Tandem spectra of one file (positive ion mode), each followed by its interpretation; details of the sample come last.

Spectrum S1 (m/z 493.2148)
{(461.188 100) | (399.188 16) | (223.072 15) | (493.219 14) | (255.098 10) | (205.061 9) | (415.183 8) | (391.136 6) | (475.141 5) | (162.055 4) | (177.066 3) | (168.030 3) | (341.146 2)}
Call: Mass differences fit CH4O to 461.188. Tentative formulas, best first: C19H33N4O11+, score 0.14. Observed at 2.3 min.

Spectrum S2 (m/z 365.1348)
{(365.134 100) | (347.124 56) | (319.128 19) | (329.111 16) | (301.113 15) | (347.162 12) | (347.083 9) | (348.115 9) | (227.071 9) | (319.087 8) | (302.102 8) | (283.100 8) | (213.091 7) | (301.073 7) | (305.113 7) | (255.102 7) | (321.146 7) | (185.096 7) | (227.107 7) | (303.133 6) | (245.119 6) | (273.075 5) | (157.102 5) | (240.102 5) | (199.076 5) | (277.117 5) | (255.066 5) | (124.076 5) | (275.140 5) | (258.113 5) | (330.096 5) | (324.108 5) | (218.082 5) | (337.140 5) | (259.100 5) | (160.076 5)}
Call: Ion formula C17H21N2O7+; adduct and structure open. This scan alone may not settle the call. Observed at 2.3 min.
Fragment ions: 365.134 C17H21N2O7+ (precursor); 347.124 C17H19N2O6+ (H2O lost); 337.140 C16H21N2O6+ (CO lost); 324.108 C15H18NO7+ (C2H3N lost); 319.128 C16H19N2O5+ (CH2O2 lost); 305.113 C15H17N2O5+ (C2H4O2 lost); 303.133 C16H19N2O4+ (CH2O3 lost); 302.102 C16H16NO5+ (CH5NO2 lost); 258.113 C15H16NO3+; 255.102 C16H15O3+; 255.066 C15H11O4+; 240.102 C15H14NO2+; 227.107 C15H15O2+; 227.071 C14H11O3+; 218.082 C12H12NO3+; 213.091 C14H13O2+; 199.076 C13H11O2+; 185.096 C13H13O+; 160.076 C10H10NO+; 157.102 C12H13+; 124.076 C7H10NO+

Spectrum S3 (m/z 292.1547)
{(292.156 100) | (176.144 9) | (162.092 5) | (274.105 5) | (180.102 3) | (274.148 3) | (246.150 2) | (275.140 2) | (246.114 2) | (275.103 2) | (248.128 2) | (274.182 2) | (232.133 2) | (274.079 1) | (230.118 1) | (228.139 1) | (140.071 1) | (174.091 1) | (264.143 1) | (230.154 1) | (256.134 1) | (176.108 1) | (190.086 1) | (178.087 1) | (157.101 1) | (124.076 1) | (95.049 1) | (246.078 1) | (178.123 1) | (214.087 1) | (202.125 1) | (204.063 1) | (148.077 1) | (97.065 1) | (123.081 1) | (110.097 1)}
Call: Ion C16H22NO4+, likely [M+H]+ of C16H21NO4; structure open. Observed at 2.3 min.
Fragment ions: 292.156 C16H22NO4+ (precursor); 256.134 C16H18NO2+ (2 H2O lost); 248.128 C14H18NO3+ (C2H4O lost); 232.133 C14H18NO2+ (C2H4O2 lost); 230.154 C15H20NO+ (CH2O3 lost); 230.118 C14H16NO2+ (C2H6O2 lost); 228.139 C15H18NO+ (CH2O2 + H2O lost); 214.087 C13H12NO2+ (C3H10O2 lost); 190.086 C11H12NO2+; 180.102 C10H14NO2+; 178.123 C11H16NO+; 178.087 C10H12NO2+; 176.144 C12H18N+; 176.108 C11H14NO+; 174.091 C11H12NO+; 162.092 C10H12NO+; 157.101 C12H13+; 148.077 C9H10NO+; 140.071 C7H10NO2+; 124.076 C7H10NO+; 123.081 C8H11O+; 110.097 C7H12N+; 97.065 C6H9O+; 95.049 C6H7O+

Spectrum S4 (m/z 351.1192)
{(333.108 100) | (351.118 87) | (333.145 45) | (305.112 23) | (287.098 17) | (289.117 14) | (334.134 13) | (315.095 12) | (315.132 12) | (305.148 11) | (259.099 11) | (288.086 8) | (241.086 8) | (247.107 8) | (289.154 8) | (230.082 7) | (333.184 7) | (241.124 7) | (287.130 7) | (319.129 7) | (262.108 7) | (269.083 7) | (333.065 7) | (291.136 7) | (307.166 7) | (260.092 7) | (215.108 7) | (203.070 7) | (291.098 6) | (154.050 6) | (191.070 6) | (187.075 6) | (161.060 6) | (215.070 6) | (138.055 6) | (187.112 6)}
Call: Tentative composition C16H19N2O7+. Another ion of the same compound would help confirm this. Observed at 2.4 min.

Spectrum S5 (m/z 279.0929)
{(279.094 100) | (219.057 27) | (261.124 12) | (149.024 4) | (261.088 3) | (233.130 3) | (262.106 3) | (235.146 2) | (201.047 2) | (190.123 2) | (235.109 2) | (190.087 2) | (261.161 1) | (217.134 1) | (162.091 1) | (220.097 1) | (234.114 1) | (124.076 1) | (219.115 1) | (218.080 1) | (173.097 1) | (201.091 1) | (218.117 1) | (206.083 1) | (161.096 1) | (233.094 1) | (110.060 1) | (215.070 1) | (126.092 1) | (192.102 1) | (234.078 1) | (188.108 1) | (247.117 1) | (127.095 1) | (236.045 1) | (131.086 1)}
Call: Tentative composition C18H16OP+. Observed at 2.4 min.

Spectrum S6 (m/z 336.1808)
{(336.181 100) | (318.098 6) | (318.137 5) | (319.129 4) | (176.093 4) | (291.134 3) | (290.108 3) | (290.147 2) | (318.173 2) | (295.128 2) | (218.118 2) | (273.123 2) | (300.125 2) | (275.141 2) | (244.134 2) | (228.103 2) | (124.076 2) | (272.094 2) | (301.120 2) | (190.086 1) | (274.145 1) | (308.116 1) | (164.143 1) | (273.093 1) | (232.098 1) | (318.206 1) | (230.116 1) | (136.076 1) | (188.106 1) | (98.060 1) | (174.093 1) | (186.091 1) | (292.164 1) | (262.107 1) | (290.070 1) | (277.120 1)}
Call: Tentative composition C18H26NO5+. Observed at 2.4 min.

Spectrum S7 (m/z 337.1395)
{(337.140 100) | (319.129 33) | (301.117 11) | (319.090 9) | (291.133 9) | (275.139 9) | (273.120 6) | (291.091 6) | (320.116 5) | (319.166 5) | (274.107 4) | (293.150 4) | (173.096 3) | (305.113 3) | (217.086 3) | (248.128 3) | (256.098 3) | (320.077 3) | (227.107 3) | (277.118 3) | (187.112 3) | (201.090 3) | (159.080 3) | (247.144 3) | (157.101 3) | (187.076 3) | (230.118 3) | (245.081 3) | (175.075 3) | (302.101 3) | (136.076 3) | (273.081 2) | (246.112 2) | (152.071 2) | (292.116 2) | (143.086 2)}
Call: Tentative composition C16H21N2O6+. Observed at 2.4 min.
Fragment ions: 337.140 C16H21N2O6+ (precursor); 319.129 C16H19N2O5+ (H2O lost); 305.113 C15H17N2O5+ (CH4O lost); 293.150 C15H21N2O4+ (CO2 lost); 277.118 C14H17N2O4+ (C2H4O2 lost); 275.139 C15H19N2O3+ (CH2O3 lost); 274.107 C15H16NO4+ (CH5NO2 lost); 256.098 C15H14NO3+ (CH7NO3 lost); 248.128 C14H18NO3+ (C2H3NO3 lost); 247.144 C14H19N2O2+ (C2H2O4 lost); 246.112 C14H16NO3+ (C2H5NO3 lost); 245.081 C14H13O4+ (C2H8N2O2 lost); 230.118 C14H16NO2+; 227.107 C15H15O2+; 217.086 C13H13O3+; 201.090 C13H13O2+; 187.112 C13H15O+; 187.076 C12H11O2+; 175.075 C11H11O2+; 173.096 C12H13O+; 159.080 C11H11O+; 157.101 C12H13+; 152.071 C8H10NO2+; 143.086 C11H11+; 136.076 C8H10NO+

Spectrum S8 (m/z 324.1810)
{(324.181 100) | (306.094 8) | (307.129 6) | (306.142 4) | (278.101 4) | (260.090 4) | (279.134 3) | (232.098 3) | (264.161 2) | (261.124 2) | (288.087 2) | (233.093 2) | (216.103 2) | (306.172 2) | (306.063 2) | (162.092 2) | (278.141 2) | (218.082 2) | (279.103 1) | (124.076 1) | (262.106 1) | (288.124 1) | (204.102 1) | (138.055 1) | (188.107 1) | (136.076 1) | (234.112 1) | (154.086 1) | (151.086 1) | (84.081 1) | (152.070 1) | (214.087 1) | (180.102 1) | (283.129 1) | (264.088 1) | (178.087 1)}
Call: Tentative composition C17H26NO5+. This scan alone may not settle the call. Observed at 2.4 min.

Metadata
Source given for the study: environmental samples
Mass spectrometer: Q Exactive
Material: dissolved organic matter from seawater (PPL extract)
Extract: solid phase extraction (PPL), methanol
Method: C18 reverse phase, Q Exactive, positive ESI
Study: Lab ETNP 2017 and 2018
Keywords: DOM, marine metabolomes
